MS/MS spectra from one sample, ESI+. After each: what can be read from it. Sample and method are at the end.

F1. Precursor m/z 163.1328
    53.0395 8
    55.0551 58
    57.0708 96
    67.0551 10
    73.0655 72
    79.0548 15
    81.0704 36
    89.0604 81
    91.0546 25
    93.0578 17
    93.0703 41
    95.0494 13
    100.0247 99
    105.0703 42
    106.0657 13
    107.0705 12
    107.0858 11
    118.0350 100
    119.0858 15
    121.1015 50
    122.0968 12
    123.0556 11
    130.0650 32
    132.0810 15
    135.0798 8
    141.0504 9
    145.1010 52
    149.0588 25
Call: Best ion formula, uncertain: C8H19O3+. Retention time: 5.1 min.

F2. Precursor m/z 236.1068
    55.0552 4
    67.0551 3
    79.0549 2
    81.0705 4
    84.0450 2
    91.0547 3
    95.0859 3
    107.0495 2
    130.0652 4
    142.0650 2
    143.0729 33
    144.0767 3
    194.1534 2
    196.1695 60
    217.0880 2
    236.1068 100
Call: C16H14NO+; most likely C16H13NO as [M+H]+. No structure assigned. Retention time: 5.1 min.

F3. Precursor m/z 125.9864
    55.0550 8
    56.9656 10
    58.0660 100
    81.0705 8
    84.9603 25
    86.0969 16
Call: No confident match or formula. Retention time: 5.1 min.

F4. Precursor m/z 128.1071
    55.0552 20 C4H7+ loss of C3H7NO
    58.0296 2 C2H4NO+ loss of C5H10
    58.0660 15 C3H8N+ loss of C4H6O
    69.0707 3 C5H9+ loss of C2H5NO
    83.0862 4 C6H11+ loss of CH3NO
    84.0813 1 C5H10N+ loss of C2H4O
    86.0970 3 C5H12N+ loss of C2H2O
    98.0968 3 C6H12N+ loss of CH2O
    100.0762 1
    100.1126 2 C6H14N+ loss of CO
    110.0967 8 C7H12N+ loss of H2O
    128.1071 100 C7H14NO+ precursor
Call: C7H14NO+; most likely C7H13NO as [M+H]+. No structure assigned. Retention time: 5.1 min.
Ranked candidates for C7H13NO [M+H]+: azepane-1-carbaldehyde, O=CN1CCCCCC1, p=7%; azocan-2-one, O=C1CCCCCCN1, p=3%; none of these, p=90%

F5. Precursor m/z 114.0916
    55.0551 28 C4H7+ loss of C2H5NO
    58.0661 3 C3H8N+ loss of C3H4O
    68.0502 1
    69.0706 26 C5H9+ loss of CH3NO
    70.0658 1
    71.0862 1 C5H11+ loss of HNCO
    72.0814 1 C4H10N+ loss of C2H2O
    79.0548 9 C6H7+ loss of H2O + NH3
    86.0604 2 C4H8NO+ loss of C2H4
    96.0810 7 C6H10N+ loss of H2O
    97.0649 1 C6H9O+ loss of NH3
    97.1014 3
    114.0916 100 C6H12NO+ precursor
Call: Tentatively Caprolactam, OC1=NCCCCC1 (C6H11NO, [M+H]+). Retention time: 5.1 min.
Ranked candidates for C6H11NO [M+H]+: Caprolactam, OC1=NCCCCC1, p=54%; Cyclohexanone oxime, ON=C1CCCCC1, p=7%; none of these, p=39%

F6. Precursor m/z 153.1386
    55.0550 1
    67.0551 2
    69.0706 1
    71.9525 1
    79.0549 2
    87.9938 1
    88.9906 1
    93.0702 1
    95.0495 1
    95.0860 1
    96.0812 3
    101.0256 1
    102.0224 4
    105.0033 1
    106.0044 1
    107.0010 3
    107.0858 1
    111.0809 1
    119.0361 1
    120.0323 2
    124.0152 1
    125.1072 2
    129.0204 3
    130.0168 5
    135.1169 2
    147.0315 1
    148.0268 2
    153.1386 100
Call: Best ion formula, uncertain: C9H17N2+. Retention time: 5.2 min.

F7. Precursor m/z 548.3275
    73.0291 100 C3H5O2+
    89.0603 47 C4H9O2+
    133.0860 22 C6H13O3+
    531.3035 14 C23H47O13+ loss of NH3
    548.3276 48 C23H50NO13+ precursor
Call: C23H50NO13+; most likely C23H46O13 as [M+NH4]+. No structure assigned. Class: Carboxylic acids and derivatives. Retention time: 5.2 min.
Ranked candidates for C23H46O13 [M+NH4]+: O=COCCOCCOCCOCCOCCOCCOCCOCCOCCOCCOCCO (in silico), p=20%; none of these, p=80%

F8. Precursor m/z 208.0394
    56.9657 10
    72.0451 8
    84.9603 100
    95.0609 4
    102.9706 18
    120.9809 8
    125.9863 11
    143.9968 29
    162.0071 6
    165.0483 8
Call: Likely inorganic or metal-containing ion. Retention time: 5.2 min.

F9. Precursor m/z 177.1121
    55.0552 4
    57.0708 17 C4H9+
    59.0499 8 C3H7O+
    65.0394 10 C5H5+
    75.0447 18 C3H7O2+
    80.0501 4
    88.0221 4
    91.0547 4
    103.0393 100 C4H7O3+ loss of C4H10O
    121.0284 8
    125.0025 4
    131.0859 3
    149.0233 65
    150.0267 4
    159.0800 3
Call: Best ion formula, uncertain: C8H17O4+. Possibly formed in the source. Retention time: 5.2 min.

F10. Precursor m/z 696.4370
    73.0654 3
    87.0445 14 C4H7O2+
    89.0602 100 C4H9O2+ from *CCOCCO
    90.0636 4
    107.0706 3
    131.0702 3
    133.0859 42 C6H13O3+ from *CCOCCOCCO
    177.1120 7 C8H17O4+ from *CCOCCOCCOCCO
    679.4100 16
    680.4160 4
    696.4367 65 C30H66NO16+ precursor
Call: Likely HO-PEG15-OH, OCCOCCOCCOCCOCCOCCOCCOCCOCCOCCOCCOCCOCCOCCOCCO (C30H62O16, [M+NH4]+). Class: Organooxygen compounds. Retention time: 5.3 min.
Ranked candidates for C30H62O16 [M+NH4]+: HO-PEG15-OH, OCCOCCOCCOCCOCCOCCOCCOCCOCCOCCOCCOCCOCCOCCOCCO, p=88%; none of these, p=12%

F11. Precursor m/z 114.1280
    53.0030 19
    55.0186 4
    55.0551 17 C4H7+ loss of C3H9N
    56.0503 4
    56.0585 6
    58.0659 6 C3H8N+ loss of C4H8
    59.0499 7
    69.0704 6 C5H9+ loss of C2H7N
    70.0659 100 C4H8N+ loss of C3H8
    71.0693 4
    71.0862 30 C5H11+ loss of C2H5N
    72.0450 14
    74.0970 14 C4H12N+ loss of C3H4
    83.9774 3
    97.0842 4
    98.0607 4
    98.0966 15 C6H12N+ loss of CH4
Call: Best ion formula, uncertain: C7H16N+. Retention time: 5.3 min.

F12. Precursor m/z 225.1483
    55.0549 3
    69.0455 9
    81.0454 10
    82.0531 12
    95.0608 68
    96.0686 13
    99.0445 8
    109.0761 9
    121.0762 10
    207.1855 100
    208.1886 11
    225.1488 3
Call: Best ion formula, uncertain: C13H21O3+. The call may need more than this one scan. Much of the strong signal is not assigned to this ion. Retention time: 5.4 min.

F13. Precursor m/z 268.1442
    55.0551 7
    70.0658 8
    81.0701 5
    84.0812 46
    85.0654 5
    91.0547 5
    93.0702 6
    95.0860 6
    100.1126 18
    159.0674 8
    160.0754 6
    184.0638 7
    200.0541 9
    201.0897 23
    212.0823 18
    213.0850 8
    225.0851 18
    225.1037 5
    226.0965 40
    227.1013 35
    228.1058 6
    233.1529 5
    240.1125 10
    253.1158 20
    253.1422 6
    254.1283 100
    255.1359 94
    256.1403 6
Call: Best ion formula, uncertain: C16H18N3O+. Retention time: 5.4 min.

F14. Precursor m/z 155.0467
    55.0551 10 C4H7+ loss of H5O4P
    58.0660 38
    67.0550 9
    69.0707 11
    72.0813 5
    72.9377 4
    98.9846 100 H4O4P+ loss of C4H8
    109.1015 3
    114.0917 8
    127.0156 7 C2H8O4P+ loss of C2H4
Call: Likely Diethyl hydrogen phosphate, CCOP(=O)(O)OCC (C4H11O4P, [M+H]+). Class: Organic phosphoric acids and derivatives. Retention time: 5.5 min.
Ranked candidates for C4H11O4P [M+H]+: Diethyl hydrogen phosphate, CCOP(=O)(O)OCC, p=81%; none of these, p=19%

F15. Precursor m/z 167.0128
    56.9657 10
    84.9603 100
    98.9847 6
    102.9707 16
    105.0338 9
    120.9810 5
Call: Likely inorganic or metal-containing ion. Retention time: 5.5 min.

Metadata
Species named by the depositors: Water
Material: river water passive sampler extract
Method: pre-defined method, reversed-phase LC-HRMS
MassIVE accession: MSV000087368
